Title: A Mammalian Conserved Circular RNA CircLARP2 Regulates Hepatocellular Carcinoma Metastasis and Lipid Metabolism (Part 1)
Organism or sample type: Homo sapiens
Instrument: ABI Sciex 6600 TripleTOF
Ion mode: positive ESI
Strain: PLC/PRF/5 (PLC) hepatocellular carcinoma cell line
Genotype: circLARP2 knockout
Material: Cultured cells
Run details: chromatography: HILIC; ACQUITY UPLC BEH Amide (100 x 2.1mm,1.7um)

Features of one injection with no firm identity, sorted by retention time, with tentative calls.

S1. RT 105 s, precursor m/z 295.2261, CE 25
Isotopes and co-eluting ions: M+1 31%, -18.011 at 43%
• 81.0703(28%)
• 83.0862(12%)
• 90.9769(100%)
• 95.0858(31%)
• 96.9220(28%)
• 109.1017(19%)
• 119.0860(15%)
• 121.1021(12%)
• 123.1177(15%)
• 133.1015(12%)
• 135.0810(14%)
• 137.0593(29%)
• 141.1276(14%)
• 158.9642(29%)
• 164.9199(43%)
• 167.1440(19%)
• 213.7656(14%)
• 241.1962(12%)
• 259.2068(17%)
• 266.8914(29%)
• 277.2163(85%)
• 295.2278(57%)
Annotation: C18H31O3+; most likely C18H30O3 as [M+H]+. No structure assigned.
Annotated peaks: 81.0703: C6H9+; 83.0862: C6H11+; 95.0858: C7H11+; 109.1017: C8H13+ loss of C10H18O3; 119.0860: C9H11+ loss of C9H20O3; 121.1021: C9H13+ loss of C9H18O3; 123.1177: C9H15+ loss of C9H16O3; 133.1015: C10H13+ loss of C8H18O3; 135.0810: C9H11O+ loss of C9H20O2; 137.0593: C8H9O2+ loss of C10H22O; 141.1276: C9H17O+ loss of C9H14O2; 167.1440: C11H19O+ loss of C7H12O2; 241.1962: C18H25+ loss of 3 H2O; 259.2068: C18H27O+ loss of 2 H2O; 277.2163: C18H29O2+ loss of H2O; 295.2278: C18H31O3+ (precursor)

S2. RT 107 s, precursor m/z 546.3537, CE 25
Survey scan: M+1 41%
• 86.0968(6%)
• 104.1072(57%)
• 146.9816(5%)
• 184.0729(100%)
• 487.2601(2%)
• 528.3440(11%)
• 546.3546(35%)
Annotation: Likely the lipid LPC 20:3 (C28H52NO7P, [M+H]+).
Annotated peaks: 86.0968: C5H12N+; 104.1072: C5H14NO+; 184.0729: C5H15NO4P+; 528.3440: C28H51NO6P+ loss of H2O; 546.3546: C28H53NO7P+ (precursor)

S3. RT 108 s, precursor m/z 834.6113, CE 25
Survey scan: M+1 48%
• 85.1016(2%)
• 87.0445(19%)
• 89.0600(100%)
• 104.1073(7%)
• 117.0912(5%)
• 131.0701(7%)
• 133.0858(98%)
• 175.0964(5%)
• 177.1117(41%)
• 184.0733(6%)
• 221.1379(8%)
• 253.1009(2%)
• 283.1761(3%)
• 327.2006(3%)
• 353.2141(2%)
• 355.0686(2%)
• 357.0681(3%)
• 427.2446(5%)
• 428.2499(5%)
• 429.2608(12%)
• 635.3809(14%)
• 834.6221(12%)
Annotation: Tentatively CCCCCCCCCCCCCOCCOCCOCCOCCOCCOCCOCCOCCOCCOCCOCCOCCOCCOCCO or a related isomer (C41H84O15, [M+NH4]+).
Annotated peaks: 87.0445: C4H7O2+; 89.0600: C4H9O2+; 117.0912: C6H13O2+; 131.0701: C6H11O3+; 133.0858: C6H13O3+; 175.0964: C8H15O4+; 177.1117: C8H17O4+; 221.1379: C10H21O5+; 428.2499: C18H38NO10+; 834.6221: C41H88NO15+ (precursor)
Possible structures for C41H84O15 [M+NH4]+ (probability): 0.65 CCCCCCCCCCCCCOCCOCCOCCOCCOCCOCCOCCOCCOCCOCCOCCOCCOCCOCCO; 0.35 other

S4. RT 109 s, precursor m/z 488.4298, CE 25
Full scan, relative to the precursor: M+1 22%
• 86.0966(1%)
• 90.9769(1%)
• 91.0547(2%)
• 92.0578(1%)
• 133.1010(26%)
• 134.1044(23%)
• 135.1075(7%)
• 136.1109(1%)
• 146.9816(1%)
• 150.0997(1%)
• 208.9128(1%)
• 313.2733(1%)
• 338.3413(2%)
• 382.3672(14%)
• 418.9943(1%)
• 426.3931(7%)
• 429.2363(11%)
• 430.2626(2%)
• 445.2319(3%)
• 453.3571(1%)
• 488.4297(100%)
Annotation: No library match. No confident formula. Fragments with one fitting formula: 133.1010 C10H13+, 91.0547 C7H7+.

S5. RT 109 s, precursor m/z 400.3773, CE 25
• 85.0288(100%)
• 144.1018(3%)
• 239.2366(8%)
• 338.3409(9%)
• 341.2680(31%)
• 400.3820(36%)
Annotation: Ion formula probably C24H50NO3+. A better scan would help confirm this. The spectrum may be mixed.
Annotated peaks: 85.0288: C4H5O2+; 239.2366: C16H31O+ loss of C8H19NO2; 338.3409: C22H44NO+ loss of C2H6O2; 400.3820: C24H50NO3+ (precursor)

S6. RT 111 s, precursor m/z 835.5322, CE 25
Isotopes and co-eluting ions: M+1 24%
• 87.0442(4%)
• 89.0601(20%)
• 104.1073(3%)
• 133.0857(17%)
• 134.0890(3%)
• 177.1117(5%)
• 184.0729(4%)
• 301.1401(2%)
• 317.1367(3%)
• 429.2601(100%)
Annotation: Ion formula probably C48H76NaO10+.
Annotated peaks: 429.2601: C24H38NaO5+

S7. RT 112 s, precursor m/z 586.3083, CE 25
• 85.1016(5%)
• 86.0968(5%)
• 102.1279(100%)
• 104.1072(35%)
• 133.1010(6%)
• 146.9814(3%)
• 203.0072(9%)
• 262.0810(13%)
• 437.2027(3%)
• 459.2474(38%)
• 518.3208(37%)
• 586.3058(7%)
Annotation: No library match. No confident formula. Fragments with one fitting formula: 133.1010 C10H13+, 104.1072 C5H14NO+, 102.1279 C6H16N+. The spectrum may be mixed.

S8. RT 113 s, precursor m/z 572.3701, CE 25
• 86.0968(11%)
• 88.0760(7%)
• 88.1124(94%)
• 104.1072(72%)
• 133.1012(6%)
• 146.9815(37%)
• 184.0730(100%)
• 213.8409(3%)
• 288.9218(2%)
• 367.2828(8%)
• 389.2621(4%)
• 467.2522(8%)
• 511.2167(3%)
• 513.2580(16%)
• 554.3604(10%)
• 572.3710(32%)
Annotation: C30H55NO7P+; most likely C30H54NO7P as [M+H]+. No structure assigned. The spectrum may be mixed.
Annotated peaks: 86.0968: C5H12N+; 88.0760: C4H10NO+; 88.1124: C5H14N+; 104.1072: C5H14NO+; 133.1012: C10H13+; 184.0730: C5H15NO4P+; 554.3604: C30H53NO6P+ loss of H2O; 572.3710: C30H55NO7P+ (precursor)

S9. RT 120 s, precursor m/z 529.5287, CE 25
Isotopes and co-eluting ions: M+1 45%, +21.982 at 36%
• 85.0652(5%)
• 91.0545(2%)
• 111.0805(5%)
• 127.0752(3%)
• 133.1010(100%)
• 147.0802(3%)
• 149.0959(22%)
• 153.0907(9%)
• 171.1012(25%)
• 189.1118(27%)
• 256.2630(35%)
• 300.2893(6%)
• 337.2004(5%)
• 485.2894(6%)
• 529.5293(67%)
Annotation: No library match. Candidate ion formulas, none certain: C32H69N2O3+, score 0.63. The first would be C32H68N2O3 as [M+H]+. If C32H69N2O3+: fragment formulas: 300.2893 C18H38NO2+, 256.2630 C16H34NO+, 171.1012 C9H15O3+, 153.0907 C9H13O2+, 149.0959 C10H13O+, 133.1010 C10H13+, 111.0805 C7H11O+, 85.0652 C5H9O+.

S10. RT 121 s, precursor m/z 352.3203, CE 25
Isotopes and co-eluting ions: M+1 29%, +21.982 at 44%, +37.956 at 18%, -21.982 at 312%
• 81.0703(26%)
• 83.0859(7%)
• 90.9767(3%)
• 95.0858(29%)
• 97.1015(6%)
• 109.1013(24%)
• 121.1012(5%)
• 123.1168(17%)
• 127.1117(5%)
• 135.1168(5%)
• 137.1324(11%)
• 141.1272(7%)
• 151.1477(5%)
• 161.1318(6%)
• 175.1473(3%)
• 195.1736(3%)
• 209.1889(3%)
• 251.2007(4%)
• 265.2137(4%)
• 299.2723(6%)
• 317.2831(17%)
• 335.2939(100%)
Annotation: C22H42NO2+; most likely C22H38O2 as [M+NH4]+. No structure assigned. Class: Fatty Acyls.
Annotated peaks: 81.0703: C6H9+; 83.0859: C6H11+; 95.0858: C7H11+; 97.1015: C7H13+; 109.1013: C8H13+; 121.1012: C9H13+; 123.1168: C9H15+; 127.1117: C8H15O+; 135.1168: C10H15+; 137.1324: C10H17+; 141.1272: C9H17O+; 151.1477: C11H19+; 161.1318: C12H17+ loss of C10H25NO2; 317.2831: C22H37O+ loss of H2O + NH3; 335.2939: C22H39O2+ loss of NH3

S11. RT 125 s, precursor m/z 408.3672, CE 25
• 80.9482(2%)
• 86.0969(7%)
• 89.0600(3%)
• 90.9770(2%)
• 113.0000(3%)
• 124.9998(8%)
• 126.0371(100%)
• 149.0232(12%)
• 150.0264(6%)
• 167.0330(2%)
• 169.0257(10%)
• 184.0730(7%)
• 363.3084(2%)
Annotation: Ion formula probably C22H50NO5+. This spectrum alone may not be enough to confirm it. The spectrum may be mixed.

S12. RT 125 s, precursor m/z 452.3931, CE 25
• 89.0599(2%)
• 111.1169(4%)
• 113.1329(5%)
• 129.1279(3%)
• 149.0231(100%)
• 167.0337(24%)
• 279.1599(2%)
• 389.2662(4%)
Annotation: C24H54NO6+; most likely C24H50O6 as [M+NH4]+. No structure assigned. The spectrum may be mixed.

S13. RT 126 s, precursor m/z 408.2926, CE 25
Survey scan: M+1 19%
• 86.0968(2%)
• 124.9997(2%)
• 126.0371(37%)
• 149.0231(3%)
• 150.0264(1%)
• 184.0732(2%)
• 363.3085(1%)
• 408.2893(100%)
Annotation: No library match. Candidate ion formulas, none certain: C24H42NO2S+, score 0.52. The first would be C24H41NO2S as [M+H]+. If C24H42NO2S+: fragments: 126.0371 C6H8NS+, 86.0968 C5H12N+.

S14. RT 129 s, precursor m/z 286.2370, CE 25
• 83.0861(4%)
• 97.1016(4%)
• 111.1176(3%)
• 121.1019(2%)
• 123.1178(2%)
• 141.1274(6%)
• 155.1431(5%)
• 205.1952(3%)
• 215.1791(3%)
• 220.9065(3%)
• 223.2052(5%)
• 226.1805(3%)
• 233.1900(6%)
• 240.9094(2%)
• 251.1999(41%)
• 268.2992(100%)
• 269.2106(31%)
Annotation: C16H32NO3+; most likely C16H28O3 as [M+NH4]+. No structure assigned. The spectrum may be mixed.

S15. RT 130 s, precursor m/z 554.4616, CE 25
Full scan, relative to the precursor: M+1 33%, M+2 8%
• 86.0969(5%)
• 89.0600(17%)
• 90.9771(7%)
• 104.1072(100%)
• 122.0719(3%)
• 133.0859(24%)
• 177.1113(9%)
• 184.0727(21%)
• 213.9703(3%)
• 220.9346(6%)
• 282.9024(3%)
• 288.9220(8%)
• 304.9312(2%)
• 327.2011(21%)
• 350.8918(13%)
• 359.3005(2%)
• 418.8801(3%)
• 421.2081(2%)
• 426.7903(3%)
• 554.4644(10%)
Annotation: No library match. No confident formula. Fragments with one fitting formula: 133.0859 C6H13O3+, 104.1072 C5H14NO+, 89.0600 C4H9O2+, 86.0969 C5H12N+.

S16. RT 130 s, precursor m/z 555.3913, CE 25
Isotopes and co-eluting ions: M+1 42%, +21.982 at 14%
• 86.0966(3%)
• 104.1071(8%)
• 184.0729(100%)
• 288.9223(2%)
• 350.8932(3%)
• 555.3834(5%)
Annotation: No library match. Candidate ion formulas, none certain: C30H56N2O5P+, score 0.23. Fragments with one fitting formula: 104.1071 C5H14NO+.

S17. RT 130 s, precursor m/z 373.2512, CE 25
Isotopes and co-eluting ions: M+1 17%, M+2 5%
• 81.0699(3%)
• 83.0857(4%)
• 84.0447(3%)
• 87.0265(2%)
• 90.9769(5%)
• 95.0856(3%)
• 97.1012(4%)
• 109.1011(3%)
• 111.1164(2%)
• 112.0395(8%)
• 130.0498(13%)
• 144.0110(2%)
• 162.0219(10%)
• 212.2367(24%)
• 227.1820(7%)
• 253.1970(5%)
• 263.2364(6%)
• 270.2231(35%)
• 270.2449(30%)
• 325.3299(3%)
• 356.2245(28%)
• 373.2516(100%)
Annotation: Ion formula probably C22H38KO2+. This ion alone may not settle the call.

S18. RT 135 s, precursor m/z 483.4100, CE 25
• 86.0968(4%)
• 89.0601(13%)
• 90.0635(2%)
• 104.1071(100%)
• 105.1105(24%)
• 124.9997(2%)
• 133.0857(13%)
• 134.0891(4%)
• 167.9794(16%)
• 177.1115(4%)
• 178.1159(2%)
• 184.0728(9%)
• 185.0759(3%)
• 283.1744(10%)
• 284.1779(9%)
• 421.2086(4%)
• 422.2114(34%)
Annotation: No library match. No confident formula. Fragments with one fitting formula: 133.0857 C6H13O3+, 104.1071 C5H14NO+, 89.0601 C4H9O2+. The spectrum may be mixed.

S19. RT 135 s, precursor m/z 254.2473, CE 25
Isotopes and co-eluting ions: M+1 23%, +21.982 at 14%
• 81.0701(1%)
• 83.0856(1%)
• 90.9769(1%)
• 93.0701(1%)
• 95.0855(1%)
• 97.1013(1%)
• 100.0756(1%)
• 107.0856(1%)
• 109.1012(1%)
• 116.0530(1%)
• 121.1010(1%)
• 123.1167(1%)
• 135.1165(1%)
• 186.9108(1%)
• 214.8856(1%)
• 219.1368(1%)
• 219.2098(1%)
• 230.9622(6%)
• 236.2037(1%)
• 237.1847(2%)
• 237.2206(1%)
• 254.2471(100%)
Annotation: Composition C16H32NO+; not identified further.

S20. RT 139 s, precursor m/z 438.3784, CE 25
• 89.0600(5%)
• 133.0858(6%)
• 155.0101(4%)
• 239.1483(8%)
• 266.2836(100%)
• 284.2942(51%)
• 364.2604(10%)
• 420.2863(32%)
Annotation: Ion formula probably C23H52NO6+. This spectrum alone may not be enough to confirm it. The spectrum may be mixed.

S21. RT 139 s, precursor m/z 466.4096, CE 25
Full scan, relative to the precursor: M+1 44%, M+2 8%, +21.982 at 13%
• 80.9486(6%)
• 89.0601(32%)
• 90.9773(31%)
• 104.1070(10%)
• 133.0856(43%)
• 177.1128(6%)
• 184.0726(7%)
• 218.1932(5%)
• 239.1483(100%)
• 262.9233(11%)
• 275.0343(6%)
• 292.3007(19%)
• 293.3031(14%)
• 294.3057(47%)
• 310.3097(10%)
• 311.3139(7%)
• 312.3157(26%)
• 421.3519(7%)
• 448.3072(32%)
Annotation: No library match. No confident formula. Fragments with one fitting formula: 133.0856 C6H13O3+, 104.1070 C5H14NO+, 89.0601 C4H9O2+.

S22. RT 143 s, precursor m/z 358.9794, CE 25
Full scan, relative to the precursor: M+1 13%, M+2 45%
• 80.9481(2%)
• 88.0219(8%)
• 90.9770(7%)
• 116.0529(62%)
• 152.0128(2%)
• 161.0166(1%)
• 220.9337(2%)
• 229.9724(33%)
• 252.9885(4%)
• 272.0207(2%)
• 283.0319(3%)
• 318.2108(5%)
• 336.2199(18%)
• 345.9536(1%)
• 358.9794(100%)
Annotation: Probably not a sample metabolite as such: aluminium adduct ion, AlC15H8O7S+.
